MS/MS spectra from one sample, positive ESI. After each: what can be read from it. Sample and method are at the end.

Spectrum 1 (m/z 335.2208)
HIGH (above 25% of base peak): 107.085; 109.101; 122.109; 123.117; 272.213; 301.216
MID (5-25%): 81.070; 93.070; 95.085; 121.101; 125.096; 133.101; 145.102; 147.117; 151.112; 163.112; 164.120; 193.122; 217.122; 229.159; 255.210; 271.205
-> Ion C20H31O4+, likely [M+H]+ of C20H30O4; structure open. RT = 6.1 min.
Candidates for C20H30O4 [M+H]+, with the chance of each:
9,13-Epidioxy-8(14)-abieten-18-oic acid, CC(C)C12C=C3CCC4C(C)(C(=O)O)CCCC4(C)C3(CC1)OO2 12%
CC(C)(OO)C1=CC2=CCC3C(C)(C(=O)O)CCCC3(C)C2CC1 5%
CC(C)C1=CC23CCC4C(C)(C(=O)O)CCCC4(C)C2CC1OO3 4%
not listed 79%

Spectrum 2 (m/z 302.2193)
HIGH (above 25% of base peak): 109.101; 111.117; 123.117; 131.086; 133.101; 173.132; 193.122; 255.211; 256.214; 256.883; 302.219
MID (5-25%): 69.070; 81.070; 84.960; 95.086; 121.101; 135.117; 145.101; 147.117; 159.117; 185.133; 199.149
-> The ion is C20H29O2+. The selected precursor is its M+1 isotope peak. RT = 5.9 min

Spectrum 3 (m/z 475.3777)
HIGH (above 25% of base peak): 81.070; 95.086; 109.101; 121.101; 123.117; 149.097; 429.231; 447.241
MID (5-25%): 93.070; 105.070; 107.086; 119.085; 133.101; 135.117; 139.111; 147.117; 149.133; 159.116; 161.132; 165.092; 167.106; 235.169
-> Best ion formula, uncertain: C30H51O4+. RT = 5.8 min.
Candidates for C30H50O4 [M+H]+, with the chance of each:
Sapelin a, CC(C)(O)C1OCC(C2CCC3(C)C4=CCC5C(C)(C)C(O)CCC5(C)C4CCC23C)CC1O 4%
Isoiridogermanal, CC(C)=CCCC(C)=CCC(O)C(C)=CCCC1(C)C(CCCO)C(=C(C)C=O)CCC1(C)O 4%
tetrahydroxysqualene, CC(=CCCC=C(C)CCC=C(C)CCC=C(CO)CO)CCC=C(C)CCC=C(CO)CO 3%
not listed 89%

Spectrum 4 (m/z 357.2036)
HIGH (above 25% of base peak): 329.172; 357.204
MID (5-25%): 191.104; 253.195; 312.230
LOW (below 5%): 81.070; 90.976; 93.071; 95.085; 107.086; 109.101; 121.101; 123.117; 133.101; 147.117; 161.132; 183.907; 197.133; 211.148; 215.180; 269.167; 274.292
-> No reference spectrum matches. No formula scored well. Neutral losses: C2H4 to 329.172. By mass alone: 161.132 C12H17+, 147.117 C11H15+, 133.101 C10H13+, 109.101 C8H13+, 81.070 C6H9+. RT = 6.2 min

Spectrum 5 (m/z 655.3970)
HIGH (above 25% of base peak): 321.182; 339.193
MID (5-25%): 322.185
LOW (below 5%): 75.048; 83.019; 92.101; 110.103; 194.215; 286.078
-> Best ion formula, uncertain: C40H56NaO6+. RT = 5.8 min

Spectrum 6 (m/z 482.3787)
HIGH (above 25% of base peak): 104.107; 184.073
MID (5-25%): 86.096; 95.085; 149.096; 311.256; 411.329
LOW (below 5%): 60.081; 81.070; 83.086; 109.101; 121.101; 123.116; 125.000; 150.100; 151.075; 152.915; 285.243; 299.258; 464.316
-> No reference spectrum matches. No formula scored well. By mass alone: 149.096 C10H13O+, 104.107 C5H14NO+, 95.085 C7H11+, 86.096 C5H12N+. Often a marker: 104.107 (choline); isomers are possible. RT = 6.0 min

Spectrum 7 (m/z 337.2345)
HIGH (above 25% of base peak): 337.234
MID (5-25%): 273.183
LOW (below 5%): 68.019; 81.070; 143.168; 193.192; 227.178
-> Best ion formula, uncertain: C18H34NaO4+. RT = 5.5 min

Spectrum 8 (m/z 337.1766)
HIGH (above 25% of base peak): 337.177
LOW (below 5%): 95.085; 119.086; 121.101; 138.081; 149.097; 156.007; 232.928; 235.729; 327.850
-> Best ion formula, uncertain: C20H26NaO3+. Another ion of the same compound would help confirm this. RT = 6.0 min

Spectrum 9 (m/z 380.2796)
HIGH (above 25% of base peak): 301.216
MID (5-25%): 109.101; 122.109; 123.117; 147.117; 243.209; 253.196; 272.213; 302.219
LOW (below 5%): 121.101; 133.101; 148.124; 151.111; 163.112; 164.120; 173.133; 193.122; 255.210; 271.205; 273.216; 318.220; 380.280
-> Ion C22H38NO4+, likely [M+NH4]+ of C22H34O4; structure open. Class: Prenol lipids. RT = 6.2 min

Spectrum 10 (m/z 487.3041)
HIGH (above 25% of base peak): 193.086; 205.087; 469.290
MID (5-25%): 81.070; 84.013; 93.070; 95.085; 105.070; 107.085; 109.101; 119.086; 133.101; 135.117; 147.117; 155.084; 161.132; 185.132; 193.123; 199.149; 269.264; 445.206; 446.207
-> The ion is C29H43O6+. RT = 5.5 min.
Candidates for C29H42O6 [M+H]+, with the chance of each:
Kendomycin, CC1=CC(C)CCC2OC(C3=C(O)C(=O)C(C)=C4OC(O)(C=C43)C(C)CC(C)C1)C(C)C(O)C2C 12%
not listed 88%

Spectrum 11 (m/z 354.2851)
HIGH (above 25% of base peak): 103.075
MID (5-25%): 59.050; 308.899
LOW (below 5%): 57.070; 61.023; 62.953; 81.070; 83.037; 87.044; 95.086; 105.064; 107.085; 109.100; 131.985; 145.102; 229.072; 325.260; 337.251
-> Ion C17H40NO6+, likely [M+NH4]+ of C17H36O6; structure open. A better scan would help confirm this. RT = 5.6 min.
Candidates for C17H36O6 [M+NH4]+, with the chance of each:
CCCCCCOCCOCCOCCOCCOCCOC 11%
not listed 89%

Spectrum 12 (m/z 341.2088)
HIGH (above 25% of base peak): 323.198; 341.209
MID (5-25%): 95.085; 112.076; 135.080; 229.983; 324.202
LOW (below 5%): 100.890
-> Ion C20H30NaO3+, likely [M+Na]+ of C20H30O3; structure open. RT = 6.1 min.
Candidates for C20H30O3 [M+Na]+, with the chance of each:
12-Hydroxyabietic acid, CC(C)C1=CC2=CCC3C(C)(C(=O)O)CCCC3(C)C2CC1O 6%
(Ent-7alpha)-7-Hydroxy-8(14),15-pimaradien-19-oic acid, C=CC1(C)C=C2C(O)CC3C(C)(C(=O)O)CCCC3(C)C2CC1 6%
not listed 88%

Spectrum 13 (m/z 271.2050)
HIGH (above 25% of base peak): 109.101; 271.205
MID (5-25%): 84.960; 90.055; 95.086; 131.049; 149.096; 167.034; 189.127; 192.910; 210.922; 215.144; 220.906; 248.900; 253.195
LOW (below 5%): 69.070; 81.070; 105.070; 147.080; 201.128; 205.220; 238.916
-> Best ion formula, uncertain: C19H27O+. RT = 6.1 min

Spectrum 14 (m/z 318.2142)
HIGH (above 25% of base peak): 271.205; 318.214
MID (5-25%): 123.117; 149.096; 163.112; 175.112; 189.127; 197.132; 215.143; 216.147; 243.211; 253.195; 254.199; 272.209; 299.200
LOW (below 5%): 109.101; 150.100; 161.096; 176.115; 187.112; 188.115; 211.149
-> Best ion formula, uncertain: C20H29O3+. The selected precursor is its M+1 isotope peak. RT = 6.0 min

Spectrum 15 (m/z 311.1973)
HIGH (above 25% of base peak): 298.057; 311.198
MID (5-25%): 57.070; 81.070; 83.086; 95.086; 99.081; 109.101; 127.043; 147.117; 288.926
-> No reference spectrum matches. No formula scored well. By mass alone: 147.117 C11H15+, 109.101 C8H13+, 99.081 C6H11O+, 95.086 C7H11+, 57.070 C4H9+. RT = 6.4 min

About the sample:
Species: Rattus norvegicus
Instrument: maXis
Material: feces
Method: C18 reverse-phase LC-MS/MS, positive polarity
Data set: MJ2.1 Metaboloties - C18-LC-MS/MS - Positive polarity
